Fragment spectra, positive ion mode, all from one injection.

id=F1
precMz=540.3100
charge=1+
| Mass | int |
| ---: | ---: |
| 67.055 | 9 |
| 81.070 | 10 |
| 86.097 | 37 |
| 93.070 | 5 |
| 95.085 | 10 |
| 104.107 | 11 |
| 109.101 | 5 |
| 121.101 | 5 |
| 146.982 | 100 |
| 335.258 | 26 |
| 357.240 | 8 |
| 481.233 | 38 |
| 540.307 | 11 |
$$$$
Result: Small ions: 109.101 C8H13+, 104.107 C5H14NO+, 95.085 C7H11+, 93.070 C7H9+, 86.097 C5H12N+, 81.070 C6H9+, 67.055 C5H7+. tR 5.6 min.

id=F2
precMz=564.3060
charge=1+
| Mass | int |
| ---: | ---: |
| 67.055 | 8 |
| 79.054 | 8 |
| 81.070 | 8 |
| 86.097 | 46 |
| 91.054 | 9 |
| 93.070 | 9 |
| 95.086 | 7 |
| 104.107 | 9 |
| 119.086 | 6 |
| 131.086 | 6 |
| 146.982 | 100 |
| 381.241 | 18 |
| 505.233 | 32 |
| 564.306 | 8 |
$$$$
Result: Likely the lipid LPC 20:5 (C28H48NO7P, [M+Na]+). Estimated probability 0.81. tR 5.6 min.
Annotated peaks: 67.055 C5H7+ | 79.054 C6H7+ | 81.070 C6H9+ | 86.097 C5H12N+ | 91.054 C7H7+ | 93.070 C7H9+ | 95.086 C7H11+ | 104.107 C5H14NO+ | 119.086 C9H11+ | 131.086 C10H11+ | 146.982 C2H5NaO4P+ | 505.233 C25H39NaO7P+ | 564.306 C28H48NNaO7P+ precursor

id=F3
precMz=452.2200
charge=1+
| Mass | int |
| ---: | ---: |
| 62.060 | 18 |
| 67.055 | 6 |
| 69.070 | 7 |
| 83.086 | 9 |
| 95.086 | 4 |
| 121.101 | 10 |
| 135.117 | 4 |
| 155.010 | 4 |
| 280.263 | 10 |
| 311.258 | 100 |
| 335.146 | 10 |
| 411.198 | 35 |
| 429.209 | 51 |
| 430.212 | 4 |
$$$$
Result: Small ions: 121.101 C9H13+, 83.086 C6H11+, 69.070 C5H9+, 67.055 C5H7+, 62.060 C2H8NO+. tR 5.7 min.

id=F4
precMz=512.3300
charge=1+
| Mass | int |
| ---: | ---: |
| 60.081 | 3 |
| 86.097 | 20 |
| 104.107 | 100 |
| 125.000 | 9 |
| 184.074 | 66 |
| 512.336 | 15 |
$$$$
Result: Small ions: 104.107 C5H14NO+, 86.097 C5H12N+. tR 5.7 min.

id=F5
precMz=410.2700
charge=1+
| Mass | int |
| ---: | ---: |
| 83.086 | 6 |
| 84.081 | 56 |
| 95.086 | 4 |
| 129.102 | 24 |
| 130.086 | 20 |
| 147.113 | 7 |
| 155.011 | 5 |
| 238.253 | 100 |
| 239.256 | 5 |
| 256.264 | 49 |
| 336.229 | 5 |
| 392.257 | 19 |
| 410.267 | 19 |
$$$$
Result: Candidate ion formulas, none certain: C26H36NO3+ 0.82. If C26H36NO3+: main product ions: 130.086 C6H12NO2+, 84.081 C5H10N+, 83.086 C6H11+. tR 5.7 min.

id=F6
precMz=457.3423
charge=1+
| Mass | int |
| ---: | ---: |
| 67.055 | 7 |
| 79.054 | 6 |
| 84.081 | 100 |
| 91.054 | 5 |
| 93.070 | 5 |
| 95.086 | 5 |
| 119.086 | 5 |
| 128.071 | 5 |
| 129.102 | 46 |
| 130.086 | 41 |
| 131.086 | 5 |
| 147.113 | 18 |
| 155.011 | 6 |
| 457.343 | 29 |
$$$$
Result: Tentatively the lipid FA 22:6 amide of lysine (C28H44N2O3, [M+H]+). Estimated probability 0.53. tR 5.7 min.
Annotated peaks: 67.055 C5H7+ | 79.054 C6H7+ | 84.081 C5H10N+ | 91.054 C7H7+ | 93.070 C7H9+ | 95.086 C7H11+ | 119.086 C9H11+ | 128.071 C6H10NO2+ | 130.086 C6H12NO2+ | 131.086 C10H11+ | 147.113 C6H15N2O2+ | 457.343 C28H45N2O3+ precursor

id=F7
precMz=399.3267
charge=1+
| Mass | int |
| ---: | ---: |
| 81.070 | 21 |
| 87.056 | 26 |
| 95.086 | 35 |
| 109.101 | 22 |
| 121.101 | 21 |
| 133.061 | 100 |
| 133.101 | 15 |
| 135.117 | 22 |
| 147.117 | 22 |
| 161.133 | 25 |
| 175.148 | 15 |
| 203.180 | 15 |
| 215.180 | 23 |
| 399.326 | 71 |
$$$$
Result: Ion formula C27H43O2+; adduct and structure open. Class: Steroids and steroid derivatives. This scan alone may not settle the call. Estimated probability 0.94. tR 5.8 min.
Annotated peaks: 81.070 C6H9+ | 95.086 C7H11+ | 109.101 C8H13+ | 121.101 C9H13+ | 133.101 C10H13+ | 135.117 C10H15+ | 147.117 C11H15+ | 161.133 C12H17+ | 175.148 C13H19+ | 203.180 C15H23+ | 215.180 C16H23+ | 399.326 C27H43O2+ precursor

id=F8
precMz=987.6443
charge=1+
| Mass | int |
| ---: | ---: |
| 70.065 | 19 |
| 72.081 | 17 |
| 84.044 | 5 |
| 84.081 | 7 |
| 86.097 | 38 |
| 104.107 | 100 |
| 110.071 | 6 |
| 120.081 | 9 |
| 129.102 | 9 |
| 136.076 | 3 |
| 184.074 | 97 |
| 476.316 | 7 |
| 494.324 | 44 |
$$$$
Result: Tentative composition C48H97N2O14P2+. Class: Glycerophospholipids. Estimated probability 0.88. tR 5.8 min.
Annotated peaks: 70.065 C4H8N+ | 72.081 C4H10N+ | 84.044 C4H6NO+ | 84.081 C5H10N+ | 86.097 C5H12N+ | 104.107 C5H14NO+ | 120.081 C8H10N+ | 184.074 C5H15NO4P+ | 494.324 C24H49NO7P+

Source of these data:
Organism or sample type: Mus musculus
Instrument: Q Exactive
Preparation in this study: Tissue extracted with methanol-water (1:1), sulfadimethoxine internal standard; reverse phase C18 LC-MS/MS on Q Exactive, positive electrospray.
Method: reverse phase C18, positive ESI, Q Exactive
Material: duodenum
Extract: methanol-water (1:1)
Study: ABX 3D Mouse Plates 1-16
Accession: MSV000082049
